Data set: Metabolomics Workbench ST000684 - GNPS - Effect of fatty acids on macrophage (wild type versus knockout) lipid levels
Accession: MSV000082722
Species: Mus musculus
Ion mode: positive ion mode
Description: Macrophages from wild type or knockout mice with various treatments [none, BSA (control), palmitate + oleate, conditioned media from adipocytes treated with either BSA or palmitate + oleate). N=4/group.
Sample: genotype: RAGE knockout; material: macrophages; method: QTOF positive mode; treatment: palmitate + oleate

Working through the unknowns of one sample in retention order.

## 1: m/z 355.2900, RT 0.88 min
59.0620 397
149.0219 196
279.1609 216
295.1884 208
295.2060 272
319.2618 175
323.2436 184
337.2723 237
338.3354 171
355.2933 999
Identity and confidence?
No formula scored well. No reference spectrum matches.

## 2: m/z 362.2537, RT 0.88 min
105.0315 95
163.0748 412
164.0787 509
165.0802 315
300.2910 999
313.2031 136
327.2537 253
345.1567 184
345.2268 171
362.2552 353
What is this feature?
Ion formula probably C18H36NO6+. This spectrum alone may not be enough to confirm it.

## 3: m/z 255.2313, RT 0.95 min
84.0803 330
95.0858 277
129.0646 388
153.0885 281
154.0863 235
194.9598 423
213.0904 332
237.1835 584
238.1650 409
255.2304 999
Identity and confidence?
Fragments with one fitting formula: 95.0858 C7H11+. No formula scored well. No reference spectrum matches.

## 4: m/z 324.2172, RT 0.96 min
149.0223 353 C8H5O3+
205.0852 201
251.0449 79
279.1582 484 C16H23O4+ loss of C2H7N
279.1981 219
282.1870 93
289.2162 65
306.2514 104
307.1801 50
324.2146 999 C18H30NO4+ precursor
Best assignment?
Ion formula probably C18H30NO4+.

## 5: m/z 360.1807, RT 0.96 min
105.0337 187 C7H5O+
163.0751 999 C10H11O2+
343.1552 212 C20H23O5+ loss of NH3
360.1808 87 C20H26NO5+ precursor
Which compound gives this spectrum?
[M+NH4]+ of C20H22O5; a weak lead is Di(propylene glycol) dibenzoate, CC(COCC(C)OC(=O)c1ccccc1)OC(=O)c1ccccc1 or something close to it.
Candidates for C20H22O5 [M+NH4]+, with the chance of each: Di(propylene glycol) dibenzoate, CC(COCC(C)OC(=O)c1ccccc1)OC(=O)c1ccccc1, p=0.40; 3-(3-benzoyloxypropoxy)propyl benzoate, O=C(OCCCOCCCOC(=O)c1ccccc1)c1ccccc1, p=0.08; 2-(2-benzoyloxypropoxy)propyl benzoate, CC(COC(=O)c1ccccc1)OCC(C)OC(=O)c1ccccc1, p=0.04; 2-(1-benzoyloxypropan-2-yloxy)propyl benzoate, CC(COC(=O)c1ccccc1)OC(C)COC(=O)c1ccccc1, p=0.03; not listed, p=0.45

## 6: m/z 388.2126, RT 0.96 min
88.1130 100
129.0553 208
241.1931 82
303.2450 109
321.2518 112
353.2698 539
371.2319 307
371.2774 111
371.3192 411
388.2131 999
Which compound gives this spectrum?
Fragments with one fitting formula: 129.0553 C6H9O3+, 88.1130 C5H14N+. No formula scored well. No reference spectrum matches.

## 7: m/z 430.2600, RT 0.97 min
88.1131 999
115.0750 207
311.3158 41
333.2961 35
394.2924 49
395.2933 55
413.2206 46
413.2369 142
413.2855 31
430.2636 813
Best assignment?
Fragments with one fitting formula: 88.1131 C5H14N+. Candidate ion formulas, none certain: C25H37ClN3O+ (55% of fragment height). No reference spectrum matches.

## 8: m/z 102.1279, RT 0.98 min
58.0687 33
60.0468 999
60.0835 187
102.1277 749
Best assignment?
Ion formula probably C6H16N+.

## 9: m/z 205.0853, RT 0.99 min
65.0403 90
93.0374 66
121.0290 105 C7H5O2+ loss of C5H8O
145.0071 87
149.0243 999 C8H5O3+ loss of C4H8
170.0961 33
188.1452 61
205.0859 68 C12H13O3+ precursor
Which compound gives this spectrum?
[M+H-H2O]+ of C12H14O4; best candidate, uncertain: Monobutyl phthalate, CCCCOC(=O)c1ccccc1C(=O)O. A better scan would help confirm this.
Candidates for C12H14O4 [M+H-H2O]+, with the chance of each: Monobutyl phthalate, CCCCOC(=O)c1ccccc1C(=O)O, p=0.51; not listed, p=0.49

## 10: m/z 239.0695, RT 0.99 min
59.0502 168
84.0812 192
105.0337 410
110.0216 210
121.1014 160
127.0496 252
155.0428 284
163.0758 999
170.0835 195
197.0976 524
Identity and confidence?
Fragments with one fitting formula: 84.0812 C5H10N+, 59.0502 C3H7O+. Possible markers: 84.0812 (lysine or pipecolate immonium). No formula scored well. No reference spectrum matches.

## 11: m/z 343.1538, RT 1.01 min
105.0333 238 C7H5O+
163.0747 999 C10H11O2+
301.1417 37
302.1469 93
343.1572 147 C20H23O5+ precursor
Best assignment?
[M+H]+ of C20H22O5; best candidate, uncertain: Di(propylene glycol) dibenzoate, CC(COCC(C)OC(=O)c1ccccc1)OC(=O)c1ccccc1.
Candidates for C20H22O5 [M+H]+, with the chance of each: Di(propylene glycol) dibenzoate, CC(COCC(C)OC(=O)c1ccccc1)OC(=O)c1ccccc1, p=0.69; 2-(2-benzoyloxypropoxy)propyl benzoate, CC(COC(=O)c1ccccc1)OCC(C)OC(=O)c1ccccc1, p=0.09; 3-(3-benzoyloxypropoxy)propyl benzoate, O=C(OCCCOCCCOC(=O)c1ccccc1)c1ccccc1, p=0.08; 2-(1-benzoyloxypropan-2-yloxy)propyl benzoate, CC(COC(=O)c1ccccc1)OC(C)COC(=O)c1ccccc1, p=0.08; not listed, p=0.06

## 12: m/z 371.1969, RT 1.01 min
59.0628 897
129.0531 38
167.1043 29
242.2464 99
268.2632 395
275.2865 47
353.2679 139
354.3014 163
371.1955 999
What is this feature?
Ion formula C21H27N2O4+; adduct and structure open. Another ion of the same compound would help confirm this.

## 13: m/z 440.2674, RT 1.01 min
71.0877 85
113.1325 72 C8H17+
180.9792 560 C4H5O6S+
198.9899 519 C4H7O7S+
311.1104 259
339.2165 66 C19H31O5+
422.3216 67
423.2391 456 C20H39O7S+ loss of NH3
423.3315 246
440.2691 999 C20H42NO7S+ precursor
What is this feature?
[M+NH4]+ of C20H38O7S; best candidate, uncertain: Docusate, CCCCC(CC)COC(=O)CC(C(=O)OCC(CC)CCCC)S(=O)(=O)O.
Candidates for C20H38O7S [M+NH4]+, with the chance of each: Docusate, CCCCC(CC)COC(=O)CC(C(=O)OCC(CC)CCCC)S(=O)(=O)O, p=0.59; 1,4-dioctoxy-1,4-dioxobutane-2-sulfonic acid, CCCCCCCCOC(=O)CC(C(=O)OCCCCCCCC)S(=O)(=O)O, p=0.04; not listed, p=0.37

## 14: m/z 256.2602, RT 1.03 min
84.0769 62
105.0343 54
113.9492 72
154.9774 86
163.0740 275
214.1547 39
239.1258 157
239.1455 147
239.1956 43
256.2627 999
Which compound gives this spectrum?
No formula scored well. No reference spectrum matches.

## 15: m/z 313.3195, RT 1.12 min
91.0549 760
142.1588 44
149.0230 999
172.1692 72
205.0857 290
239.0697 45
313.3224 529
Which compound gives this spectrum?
Ion C19H41N2O+, likely [M+H]+ of C19H40N2O; structure open.

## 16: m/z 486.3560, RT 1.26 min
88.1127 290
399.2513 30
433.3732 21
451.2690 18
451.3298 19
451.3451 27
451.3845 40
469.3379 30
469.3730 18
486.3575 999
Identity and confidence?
Fragments with one fitting formula: 88.1127 C5H14N+. Candidate ion formulas, none certain: C23H53NO7P+ (43% of fragment height). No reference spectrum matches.

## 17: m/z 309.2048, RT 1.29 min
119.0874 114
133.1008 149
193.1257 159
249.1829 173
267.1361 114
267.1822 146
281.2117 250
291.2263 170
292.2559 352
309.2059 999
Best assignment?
Ion formula probably C18H29O4+. A better scan would help confirm this.

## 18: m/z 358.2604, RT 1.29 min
193.1215 144 C12H17O2+
221.1146 223
249.1851 76 C16H25O2+
253.1435 248
256.9648 200
277.1795 102 C17H25O3+ loss of C2H11NO2
281.2120 396 C17H29O3+ loss of C2H7NO2
309.2057 999 C18H29O4+ loss of CH7NO
341.0930 508
358.2600 355 C19H36NO5+ precursor
What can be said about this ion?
Ion formula probably C19H36NO5+.

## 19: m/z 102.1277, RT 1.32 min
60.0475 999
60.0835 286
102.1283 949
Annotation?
Ion formula probably C6H16N+.

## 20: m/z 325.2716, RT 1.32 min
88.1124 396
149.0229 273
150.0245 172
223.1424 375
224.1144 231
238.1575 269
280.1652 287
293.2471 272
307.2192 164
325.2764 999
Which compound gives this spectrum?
Fragments with one fitting formula: 88.1124 C5H14N+. No formula scored well. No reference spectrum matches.

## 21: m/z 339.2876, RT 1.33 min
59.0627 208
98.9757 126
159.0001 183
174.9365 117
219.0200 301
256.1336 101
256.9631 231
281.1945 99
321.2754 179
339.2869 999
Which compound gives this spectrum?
Ion formula probably C21H39O3+. A better scan would help confirm this.

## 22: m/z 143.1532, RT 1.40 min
59.0629 118
60.0463 12
60.0566 6
84.0810 58 C5H10N+ loss of C3H9N
101.0355 8
101.1073 134 C5H13N2+ loss of C3H6
102.0902 38
125.0973 5
143.1538 999 C8H19N2+ precursor
What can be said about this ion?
Ion C8H19N2+, likely [M+H]+ of C8H18N2; structure open.
Candidates for C8H18N2 [M+H]+, with the chance of each: N,N'-di(propan-2-yl)ethene-1,2-diamine, CC(C)NC=CNC(C)C, p=0.06; N,N'-di(propan-2-yl)ethanimidamide, CC(=NC(C)C)NC(C)C, p=0.06; not listed, p=0.88

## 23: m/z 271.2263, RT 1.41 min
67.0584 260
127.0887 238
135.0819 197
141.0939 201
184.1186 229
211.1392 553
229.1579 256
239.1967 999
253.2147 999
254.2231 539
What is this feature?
Losses from the precursor: H2O to 253.2147. No formula scored well. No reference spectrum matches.

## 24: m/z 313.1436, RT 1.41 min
91.0543 636 C7H7+
121.0291 34
149.0225 999 C8H5O3+
205.0859 327 C12H13O3+
239.0663 48
268.2665 55
295.2594 32
296.1902 53
313.1440 533 C19H21O4+ precursor
What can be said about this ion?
[M+H]+ of C19H20O4; probably Benzyl butyl phthalate, CCCCOC(=O)c1ccccc1C(=O)OCc1ccccc1 or a near isomer.
Candidates for C19H20O4 [M+H]+, with the chance of each: Benzyl butyl phthalate, CCCCOC(=O)c1ccccc1C(=O)OCc1ccccc1, p=0.45; not listed, p=0.55

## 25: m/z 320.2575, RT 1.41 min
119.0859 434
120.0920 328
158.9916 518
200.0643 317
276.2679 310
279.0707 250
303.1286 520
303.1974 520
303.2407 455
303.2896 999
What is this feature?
Losses from the precursor: CO2 to 276.2679. Fragments with one fitting formula: 119.0859 C9H11+. No formula scored well. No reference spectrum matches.

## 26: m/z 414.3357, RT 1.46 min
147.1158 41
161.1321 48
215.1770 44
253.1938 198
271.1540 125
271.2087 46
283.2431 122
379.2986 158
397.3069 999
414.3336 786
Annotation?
Ion formula probably C27H44NO2+. Another ion of the same compound would help confirm this.

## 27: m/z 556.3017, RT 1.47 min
133.0842 33
177.1121 35
184.0728 71 C5H15NO4P+
371.2260 186 C26H29NO+•
415.2838 999 C26H39O4+
480.3362 57
497.3433 115
498.3459 635
539.4217 53
556.3020 840 C28H47NO8P+ precursor
Identity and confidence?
Ion formula probably C28H47NO8P+.

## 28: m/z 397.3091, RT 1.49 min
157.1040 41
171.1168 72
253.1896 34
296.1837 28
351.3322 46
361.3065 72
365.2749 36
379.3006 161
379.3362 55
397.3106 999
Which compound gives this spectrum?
Ion formula probably C27H41O2+.

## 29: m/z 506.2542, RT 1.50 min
105.0704 147 C8H9+
119.0474 43
228.1951 36
249.1091 112
365.2717 233
365.2993 50
369.1698 130 C22H25O5+
489.2263 999 C30H33O6+ loss of NH3
506.2558 230 C30H36NO6+ precursor
Identity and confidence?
Ion formula probably C30H36NO6+.

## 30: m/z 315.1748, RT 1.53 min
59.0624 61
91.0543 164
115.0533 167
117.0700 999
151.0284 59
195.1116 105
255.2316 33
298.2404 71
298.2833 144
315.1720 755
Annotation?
Fragments with one fitting formula: 117.0700 C9H9+, 91.0543 C7H7+. Possible markers: 91.0543 (benzyl or tropylium). No formula scored well. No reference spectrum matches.

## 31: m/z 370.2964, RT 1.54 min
120.1030 60
121.0643 115 C8H9O+
165.0882 196
209.1177 78
227.1280 999 C12H19O4+
247.1993 79
326.3367 62
353.2648 287
353.2968 74
370.2990 911 C21H40NO4+ precursor
Best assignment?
Ion C21H40NO4+, likely [M+NH4]+ of C21H36O4; structure open. A better scan would help confirm this.
Candidates for C21H36O4 [M+NH4]+, with the chance of each: CCCCCCC(C)(C)c1ccc(OCCOCCOCCO)cc1, p=0.31; not listed, p=0.69

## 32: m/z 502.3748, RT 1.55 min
104.1076 88
133.0855 89
247.2012 85
291.2355 146
313.2782 81
359.2080 332 C18H31O7+
361.2673 167
399.2489 88
443.2742 890
485.3495 999 C27H49O7+ loss of NH3
Annotation?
Ion C27H52NO7+, likely [M+NH4]+ of C27H48O7; structure open. A better scan would help confirm this.
Candidates for C27H48O7 [M+NH4]+, with the chance of each: CCCCCCCCCc1ccc(OCCOCCOCCOCCOCCOCCO)cc1, p=0.23; CCCCCCC(C)(C)c1ccc(OCCOCCOCCOCCOCCOCCO)cc1, p=0.03; CCC(C)CCC(CC)c1ccc(OCCOCCOCCOCCOCCOCCO)cc1, p=0.03; not listed, p=0.71

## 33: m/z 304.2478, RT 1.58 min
69.0713 246
111.1172 762 C8H15+
113.0589 185 C6H9O2+
195.1776 94
199.1686 845 C12H23O2+
255.1942 655 C15H27O3+ loss of CH7NO
255.2322 183
269.2578 81
287.1593 87
287.2254 999
Annotation?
Ion formula probably C16H34NO4+. A better scan would help confirm this.
Candidates for C16H30O4 [M+NH4]+, with the chance of each: 2,2,4-Trimethyl-1,3-pentadienol diisobutyrate, CC(C)C(=O)OCC(C)(C)C(OC(=O)C(C)C)C(C)C, p=0.20; Dimethyl tetradecanedioate, COC(=O)CCCCCCCCCCCCC(=O)OC, p=0.03; 2,4,4-trimethylpentane-1,3-diyl bis(2-methylpropanoate), CC(C)C(=O)OCC(C)C(OC(=O)C(C)C)C(C)(C)C, p=0.03; not listed, p=0.74

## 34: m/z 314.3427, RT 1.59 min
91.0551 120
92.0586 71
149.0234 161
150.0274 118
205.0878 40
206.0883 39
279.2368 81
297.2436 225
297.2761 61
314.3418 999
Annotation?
Ion formula probably C20H44NO+. This spectrum alone may not be enough to confirm it.
